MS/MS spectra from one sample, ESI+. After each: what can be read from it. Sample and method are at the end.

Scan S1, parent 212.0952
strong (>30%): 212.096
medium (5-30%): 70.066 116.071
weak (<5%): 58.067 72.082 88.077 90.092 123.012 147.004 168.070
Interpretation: Low-mass fragments fit 90.092 C4H12NO+, 70.066 C4H8N+. Commonly read as 70.066 (proline immonium), though other structures fit. Eluted at 9.0 min.

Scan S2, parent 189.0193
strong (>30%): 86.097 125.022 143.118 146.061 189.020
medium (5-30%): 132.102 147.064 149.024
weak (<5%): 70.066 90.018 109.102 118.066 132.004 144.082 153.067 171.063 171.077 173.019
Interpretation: No annotation. Eluted at 9.1 min.

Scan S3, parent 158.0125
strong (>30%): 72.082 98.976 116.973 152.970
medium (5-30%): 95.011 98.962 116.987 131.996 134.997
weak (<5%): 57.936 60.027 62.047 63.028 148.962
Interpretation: Reads as inorganic or metal-containing ion. Eluted at 9.1 min.

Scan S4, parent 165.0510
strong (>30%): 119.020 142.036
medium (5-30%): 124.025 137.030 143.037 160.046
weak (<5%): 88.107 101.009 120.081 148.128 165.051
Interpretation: Reads as magnesium adduct ion (MgC6H9N2O2+). Eluted at 9.1 min.

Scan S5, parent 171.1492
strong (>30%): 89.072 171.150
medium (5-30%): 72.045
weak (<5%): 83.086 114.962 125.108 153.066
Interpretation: Low-mass fragments fit 125.108 C7H13N2+, 89.072 C3H9N2O+, 83.086 C6H11+, 72.045 C3H6NO+. Eluted at 9.1 min.

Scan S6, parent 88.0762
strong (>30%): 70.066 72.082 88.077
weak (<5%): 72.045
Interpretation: Low-mass fragments fit 72.082 C4H10N+, 72.045 C3H6NO+, 70.066 C4H8N+. Commonly read as 70.066 (proline immonium), though other structures fit. Eluted at 9.1 min.

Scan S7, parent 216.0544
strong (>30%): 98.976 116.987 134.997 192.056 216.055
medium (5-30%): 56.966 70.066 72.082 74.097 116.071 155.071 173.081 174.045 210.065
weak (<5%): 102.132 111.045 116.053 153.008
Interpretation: Reads as calcium adduct ion (CaC7H14NO4+). Eluted at 9.1 min.

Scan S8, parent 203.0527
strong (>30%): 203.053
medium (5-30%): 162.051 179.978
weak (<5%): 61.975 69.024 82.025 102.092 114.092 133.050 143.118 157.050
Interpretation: No annotation. Eluted at 9.1 min.

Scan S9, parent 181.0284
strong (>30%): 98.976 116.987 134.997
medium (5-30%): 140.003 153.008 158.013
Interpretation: Reads as calcium adduct ion (CaC6H9N2O2+). Eluted at 9.1 min.

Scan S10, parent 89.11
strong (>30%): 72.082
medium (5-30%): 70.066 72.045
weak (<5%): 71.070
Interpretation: Low-mass fragments fit 72.082 C4H10N+. Eluted at 9.1 min.

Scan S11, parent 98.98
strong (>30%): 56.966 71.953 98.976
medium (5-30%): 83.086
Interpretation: Reads as inorganic or metal-containing ion. Eluted at 9.2 min.

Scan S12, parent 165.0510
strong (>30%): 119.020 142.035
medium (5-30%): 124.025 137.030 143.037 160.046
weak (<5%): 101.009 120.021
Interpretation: Reads as magnesium adduct ion (MgC6H9N2O2+). Eluted at 9.2 min.

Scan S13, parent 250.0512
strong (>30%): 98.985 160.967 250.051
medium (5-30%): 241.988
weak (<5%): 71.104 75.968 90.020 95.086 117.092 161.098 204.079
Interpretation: Reads as inorganic or metal-containing ion. Eluted at 9.3 min.

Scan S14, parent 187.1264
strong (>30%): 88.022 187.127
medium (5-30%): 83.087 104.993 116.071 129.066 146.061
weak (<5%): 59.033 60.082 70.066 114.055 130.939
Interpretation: Low-mass fragments fit 83.087 C6H11+, 70.066 C4H8N+. Eluted at 9.3 min.

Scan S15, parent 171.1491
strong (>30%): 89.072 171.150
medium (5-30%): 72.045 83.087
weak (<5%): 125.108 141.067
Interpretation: Low-mass fragments fit 89.072 C3H9N2O+, 83.087 C6H11+, 72.045 C3H6NO+. Eluted at 9.3 min.

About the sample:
Species: Flavobacterium_sp
Acquired on: Q Exactive
Study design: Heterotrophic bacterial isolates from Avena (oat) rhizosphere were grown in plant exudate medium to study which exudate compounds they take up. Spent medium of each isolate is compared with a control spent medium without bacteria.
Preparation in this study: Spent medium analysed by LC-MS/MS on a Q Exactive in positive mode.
Material: spent medium
Strain: URHB0058
Treatment: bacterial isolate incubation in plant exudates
Method: Q Exactive, positive mode, LC-MS/MS
Dataset: Avena isolates exudates uptake
Accession: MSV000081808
